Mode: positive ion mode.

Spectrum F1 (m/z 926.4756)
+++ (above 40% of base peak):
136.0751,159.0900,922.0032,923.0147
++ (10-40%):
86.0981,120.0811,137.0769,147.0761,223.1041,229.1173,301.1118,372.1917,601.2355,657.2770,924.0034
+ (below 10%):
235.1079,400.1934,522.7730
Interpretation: Low-mass fragments fit 147.0761 C5H11N2O3+, 120.0811 C8H10N+. No confident formula. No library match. Retention time: 5.2 min.

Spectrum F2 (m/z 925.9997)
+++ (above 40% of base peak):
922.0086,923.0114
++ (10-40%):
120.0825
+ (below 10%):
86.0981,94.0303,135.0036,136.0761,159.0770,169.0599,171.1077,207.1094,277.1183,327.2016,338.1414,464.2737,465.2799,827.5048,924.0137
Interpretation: Low-mass fragments fit 159.0770 C6H11N2O3+, 136.0761 C8H10NO+. No confident formula. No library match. Retention time: 5.6 min.

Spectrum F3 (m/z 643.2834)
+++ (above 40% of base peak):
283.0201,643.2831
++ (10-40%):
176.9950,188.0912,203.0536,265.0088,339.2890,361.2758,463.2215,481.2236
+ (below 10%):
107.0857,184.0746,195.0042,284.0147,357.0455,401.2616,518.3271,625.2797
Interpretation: Tentatively the lipid LPI 20:4 (C29H49O12P, [M+Na]+). Estimated probability 0.56. Retention time: 6.7 min.
Assigned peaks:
  m/z 463.2215 C23H37NaO6P+
  m/z 339.2890 C21H39O3+
  m/z 283.0201 C6H13NaO9P+
  m/z 265.0088 C6H11NaO8P+
  m/z 203.0536 C6H12NaO6+
  m/z 107.0857 C8H11+

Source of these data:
Sample origin: Mus musculus
Acquired on: maXis 4G
Study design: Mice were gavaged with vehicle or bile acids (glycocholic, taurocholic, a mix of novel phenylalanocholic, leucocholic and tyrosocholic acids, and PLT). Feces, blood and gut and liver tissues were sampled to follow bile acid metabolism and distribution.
Treatment: glycocholic acid gavage
Extract: methanol-water (7:3)
Material: liver
Dataset: Bile acids gavage experiment
Tags: bile acids, mice
MassIVE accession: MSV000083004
